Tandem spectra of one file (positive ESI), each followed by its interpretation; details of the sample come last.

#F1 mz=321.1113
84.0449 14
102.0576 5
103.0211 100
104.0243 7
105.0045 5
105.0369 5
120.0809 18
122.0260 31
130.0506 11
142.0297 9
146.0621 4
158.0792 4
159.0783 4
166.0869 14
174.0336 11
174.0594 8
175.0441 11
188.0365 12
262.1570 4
Tentative composition C12H21N2O6S+. Eluted at 29 s.
Peaks:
  84.0449: C4H6NO+
  103.0211: C4H7OS+
  105.0369: C4H9OS+
  120.0809: C8H10N+
  122.0260: C3H8NO2S+
  130.0506: C5H8NO3+
  166.0869: C9H12NO2+
  175.0441: C10H9NS+•
  188.0365: C7H10NO3S+

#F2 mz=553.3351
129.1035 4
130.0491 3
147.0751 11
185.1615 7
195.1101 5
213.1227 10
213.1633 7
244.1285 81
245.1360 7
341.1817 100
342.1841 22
Tentative composition C26H45N6O7+. Eluted at 177 s.
Peaks:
  213.1227: C10H17N2O3+
  213.1633: C16H21+
  244.1285: C10H18N3O4+
  245.1360: C8H17N6O3+
  341.1817: C15H25N4O5+
Chance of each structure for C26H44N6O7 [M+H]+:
  CC(C)CC(=O)NC(CCCCN)C(=O)N1CCCC1C(=O)N1CCCC1C(=O)NC(CCC(N)=O)C(=O)O (in silico) (0.11)
  not listed (0.89)

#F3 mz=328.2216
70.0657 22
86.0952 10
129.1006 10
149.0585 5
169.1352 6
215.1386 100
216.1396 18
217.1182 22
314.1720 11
[M+H]+ of C16H29N3O4; a weak lead is CCC(C)C(NC(=O)C1CCCN1C(=O)C(N)C(C)C)C(=O)O or something close to it. Eluted at 179 s.
Peaks:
  70.0657: C4H8N+
  149.0585: C9H9O2+
  215.1386: C10H19N2O3+
  217.1182: C9H17N2O4+
Chance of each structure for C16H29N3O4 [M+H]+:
  Ile-Pro-Val, CCC(C)C(N)C(=O)N1CCCC1C(=O)NC(C(=O)O)C(C)C (0.29)
  Leu-Pro-Val, CC(C)CC(N)C(=O)N1CCCC1C(=O)NC(C(=O)O)C(C)C (0.10)
  CCC(C)C(NC(=O)C1CCCN1C(=O)C(N)C(C)C)C(=O)O (0.03)
  not listed (0.58)

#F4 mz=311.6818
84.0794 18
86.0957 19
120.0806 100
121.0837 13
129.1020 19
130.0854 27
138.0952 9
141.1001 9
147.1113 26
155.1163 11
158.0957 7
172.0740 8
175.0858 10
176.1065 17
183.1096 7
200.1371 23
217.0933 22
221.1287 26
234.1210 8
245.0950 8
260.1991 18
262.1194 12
Small ions: 86.0957 C5H12N+. Commonly read as 86.0957 (leucine or isoleucine immonium), though other structures fit. Eluted at 192 s.

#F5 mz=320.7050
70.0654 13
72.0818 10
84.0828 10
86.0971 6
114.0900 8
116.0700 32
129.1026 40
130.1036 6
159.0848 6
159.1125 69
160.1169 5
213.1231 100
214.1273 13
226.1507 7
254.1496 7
Small ions: 116.0700 C5H10NO2+, 70.0654 C4H8N+. Eluted at 194 s.

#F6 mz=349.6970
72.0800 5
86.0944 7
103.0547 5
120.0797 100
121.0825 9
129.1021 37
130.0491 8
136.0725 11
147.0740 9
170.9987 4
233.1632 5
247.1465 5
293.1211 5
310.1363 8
Small ions: 130.0491 C5H8NO3+, 129.1021 C6H13N2O+. Eluted at 194 s.

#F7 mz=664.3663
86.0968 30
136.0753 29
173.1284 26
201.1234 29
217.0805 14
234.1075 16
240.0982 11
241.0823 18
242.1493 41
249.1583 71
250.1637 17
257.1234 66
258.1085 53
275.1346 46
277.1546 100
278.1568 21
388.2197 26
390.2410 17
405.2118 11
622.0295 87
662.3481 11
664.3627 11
Tentative composition C31H50N7O9+. Eluted at 195 s.
Peaks:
  86.0968: C5H12N+
  136.0753: C8H10NO+
  173.1284: C8H17N2O2+
  201.1234: C9H17N2O3+
  234.1075: C8H16N3O5+
  242.1493: C11H20N3O3+
  249.1583: C14H21N2O2+
  275.1346: C10H19N4O5+
  277.1546: C15H21N2O3+
  390.2410: C26H32NO2+
  664.3627: precursor

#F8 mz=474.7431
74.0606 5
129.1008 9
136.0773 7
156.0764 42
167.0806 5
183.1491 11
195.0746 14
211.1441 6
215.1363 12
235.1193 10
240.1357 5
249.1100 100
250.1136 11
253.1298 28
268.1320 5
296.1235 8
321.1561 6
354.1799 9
Small ions: 156.0764 C6H10N3O2+, 74.0606 C3H8NO+. Eluted at 199 s.

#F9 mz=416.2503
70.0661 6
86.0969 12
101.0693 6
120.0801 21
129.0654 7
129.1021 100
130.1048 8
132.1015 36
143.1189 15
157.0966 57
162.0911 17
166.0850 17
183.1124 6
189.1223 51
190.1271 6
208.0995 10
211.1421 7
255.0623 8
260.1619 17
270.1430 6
Tentative composition C18H34N5O6+. Eluted at 202 s.
Peaks:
  86.0969: C5H12N+
  120.0801: C8H10N+
  129.0654: C5H9N2O2+
  129.1021: C6H13N2O+
  132.1015: C6H14NO2+
  157.0966: C7H13N2O2+
  162.0911: C10H12NO+
  166.0850: C9H12NO2+
  183.1124: C9H15N2O2+
  189.1223: C8H17N2O3+
  208.0995: C14H12N2+•
  270.1430: C12H20N3O4+
Chance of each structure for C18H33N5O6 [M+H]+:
  CCC(C)C(NC(=O)CNC(=O)C(NC(=O)C(N)CCC(N)=O)C(C)C)C(=O)O (0.08)
  COC(=O)C(C)NC(=O)C(C)(C)NC(=O)C(C)NC(=O)C(C)(C)NC(=O)C(C)N (0.05)
  CC(C)CC(NC(=O)CNC(=O)C(NC(=O)CNC(=O)C(C)N)C(C)C)C(=O)O (in silico) (0.03)
  not listed (0.84)

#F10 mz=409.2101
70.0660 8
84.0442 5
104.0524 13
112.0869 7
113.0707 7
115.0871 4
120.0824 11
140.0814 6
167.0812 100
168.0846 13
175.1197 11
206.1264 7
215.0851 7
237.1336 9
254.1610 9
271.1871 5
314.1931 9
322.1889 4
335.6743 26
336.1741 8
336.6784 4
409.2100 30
Small ions: 167.0812 C8H11N2O2+, 140.0814 C6H10N3O+, 113.0707 C5H9N2O+. Eluted at 209 s.

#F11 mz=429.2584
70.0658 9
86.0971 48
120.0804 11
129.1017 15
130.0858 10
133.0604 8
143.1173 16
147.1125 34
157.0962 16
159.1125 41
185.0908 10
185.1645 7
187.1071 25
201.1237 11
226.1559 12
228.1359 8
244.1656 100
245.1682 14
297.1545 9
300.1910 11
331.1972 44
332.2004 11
Small ions: 159.1125 C7H15N2O2+, 147.1125 C6H15N2O2+, 120.0804 C8H10N+. Eluted at 212 s.

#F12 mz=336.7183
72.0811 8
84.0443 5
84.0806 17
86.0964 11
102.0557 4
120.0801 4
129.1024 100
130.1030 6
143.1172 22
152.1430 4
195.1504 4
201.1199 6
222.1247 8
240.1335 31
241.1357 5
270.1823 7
Small ions: 129.1024 C6H13N2O+, 86.0964 C5H12N+, 84.0806 C5H10N+, 84.0443 C4H6NO+, 72.0811 C4H10N+. Commonly read as 84.0806 (lysine or pipecolate immonium), though other structures fit. Eluted at 213 s.

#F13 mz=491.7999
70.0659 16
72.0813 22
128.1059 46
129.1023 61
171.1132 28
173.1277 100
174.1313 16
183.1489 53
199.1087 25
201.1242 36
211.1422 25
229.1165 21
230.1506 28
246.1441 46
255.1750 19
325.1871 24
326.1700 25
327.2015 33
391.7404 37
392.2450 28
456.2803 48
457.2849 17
Small ions: 129.1023 C6H13N2O+, 72.0813 C4H10N+. Eluted at 218 s.

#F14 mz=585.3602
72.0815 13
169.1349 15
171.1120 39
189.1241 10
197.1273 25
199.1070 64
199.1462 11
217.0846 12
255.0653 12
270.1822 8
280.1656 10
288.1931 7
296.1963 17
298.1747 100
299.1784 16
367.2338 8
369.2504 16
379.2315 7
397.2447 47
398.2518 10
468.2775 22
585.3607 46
Tentative composition C27H49N6O8+. Eluted at 219 s.
Peaks:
  72.0815: C4H10N+
  171.1120: C8H15N2O2+
  197.1273: C10H17N2O2+
  199.1070: C9H15N2O3+
  217.0846: C13H13O3+
  280.1656: C14H22N3O3+
  296.1963: C15H26N3O3+
  298.1747: C14H24N3O4+
  397.2447: C19H33N4O5+
  398.2518: C21H36NO6+
  585.3607: precursor

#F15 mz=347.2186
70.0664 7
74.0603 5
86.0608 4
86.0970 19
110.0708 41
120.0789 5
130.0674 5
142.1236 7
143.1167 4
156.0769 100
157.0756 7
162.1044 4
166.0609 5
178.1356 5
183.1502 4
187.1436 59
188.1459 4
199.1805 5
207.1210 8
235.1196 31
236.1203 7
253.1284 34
Small ions: 157.0756 C10H9N2+, 110.0708 C5H8N3+, 86.0970 C5H12N+. Commonly read as 110.0708 (histidine immonium), 86.0970 (leucine or isoleucine immonium), though other structures fit. Tentative formulas, best first: C17H27N6O2+ 0.12. Eluted at 227 s.

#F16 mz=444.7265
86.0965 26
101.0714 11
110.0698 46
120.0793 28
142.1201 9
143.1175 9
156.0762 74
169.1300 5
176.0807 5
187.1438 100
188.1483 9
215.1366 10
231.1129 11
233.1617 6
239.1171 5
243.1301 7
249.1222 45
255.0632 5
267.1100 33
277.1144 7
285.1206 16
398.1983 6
Small ions: 156.0762 C6H10N3O2+, 101.0714 C4H9N2O+, 86.0965 C5H12N+. Commonly read as 86.0965 (leucine or isoleucine immonium), though other structures fit. Eluted at 235 s.

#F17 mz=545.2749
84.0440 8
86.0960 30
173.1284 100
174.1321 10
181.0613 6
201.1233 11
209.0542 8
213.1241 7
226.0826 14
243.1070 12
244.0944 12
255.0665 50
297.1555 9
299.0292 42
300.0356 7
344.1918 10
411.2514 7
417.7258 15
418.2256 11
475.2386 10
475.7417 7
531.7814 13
Small ions: 86.0960 C5H12N+, 84.0440 C4H6NO+. Commonly read as 86.0960 (leucine or isoleucine immonium), though other structures fit. Eluted at 235 s.

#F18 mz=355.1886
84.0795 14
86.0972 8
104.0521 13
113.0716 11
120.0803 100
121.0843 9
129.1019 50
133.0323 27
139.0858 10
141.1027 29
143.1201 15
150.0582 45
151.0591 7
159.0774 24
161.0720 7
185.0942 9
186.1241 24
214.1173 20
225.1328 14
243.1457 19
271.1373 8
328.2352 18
Small ions: 141.1027 C7H13N2O+, 129.1019 C6H13N2O+, 120.0803 C8H10N+. Commonly read as 120.0803 (phenylalanine immonium), though other structures fit. Eluted at 238 s.

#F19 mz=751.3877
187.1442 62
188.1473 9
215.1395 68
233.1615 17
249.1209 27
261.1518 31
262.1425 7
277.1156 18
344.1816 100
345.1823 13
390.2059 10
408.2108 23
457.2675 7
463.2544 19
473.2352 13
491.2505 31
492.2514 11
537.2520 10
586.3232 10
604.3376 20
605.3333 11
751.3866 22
Tentative composition C35H55N6O12+. Eluted at 255 s.
Peaks:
  187.1442: C9H19N2O2+
  215.1395: C10H19N2O3+
  261.1518: C19H19N+•
  262.1425: C15H20NO3+
  344.1816: C15H26N3O6+
  457.2675: C26H37N2O5+
  604.3376: C33H44N6O5+•
  751.3866: precursor
Chance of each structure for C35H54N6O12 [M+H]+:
  CCC(C)C(NC(=O)C(Cc1ccccc1)NC(=O)C(NC(=O)C(CCC(=O)O)NC(=O)C(N)CC(C)C)C(C)O)C(=O)NC(CCC(=O)O)C(=O)O (in silico) (0.12)
  not listed (0.88)

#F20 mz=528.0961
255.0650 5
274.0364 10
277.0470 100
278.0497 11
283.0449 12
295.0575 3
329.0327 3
Tentative formulas, best first: C25H22NO10S+ 0.54. If C25H22NO10S+: assigned ions: 283.0449 C12H11O8+, 274.0364 C10H12NO6S+, 255.0650 C15H11O4+. Eluted at 265 s.

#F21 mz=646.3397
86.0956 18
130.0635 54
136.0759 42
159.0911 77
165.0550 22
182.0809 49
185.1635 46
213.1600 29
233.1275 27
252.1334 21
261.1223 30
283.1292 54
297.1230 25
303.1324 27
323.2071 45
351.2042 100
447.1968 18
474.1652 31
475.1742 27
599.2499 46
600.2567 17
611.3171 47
Small ions: 159.0911 C10H11N2+, 136.0759 C8H10NO+, 86.0956 C5H12N+. Commonly read as 159.0911 (tryptophan immonium), 136.0759 (tyrosine immonium), 86.0956 (leucine or isoleucine immonium), though other structures fit. Eluted at 274 s.

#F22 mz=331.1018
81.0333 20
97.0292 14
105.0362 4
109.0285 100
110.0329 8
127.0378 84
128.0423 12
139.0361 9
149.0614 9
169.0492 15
Precursor loses C6H10O5 to 169.0492. Small ions: 109.0285 C6H5O2+, 81.0333 C5H5O+. Eluted at 333 s.

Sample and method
Source given for the study: food metagenome
Acquired on: maXis
Study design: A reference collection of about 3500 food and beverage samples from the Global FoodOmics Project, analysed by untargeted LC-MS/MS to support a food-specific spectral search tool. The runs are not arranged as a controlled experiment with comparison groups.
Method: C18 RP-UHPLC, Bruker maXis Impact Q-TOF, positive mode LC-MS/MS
Material: food and beverage
Extract: ethanol
Data set: Global Foodomics dataset 3500
Keywords: food
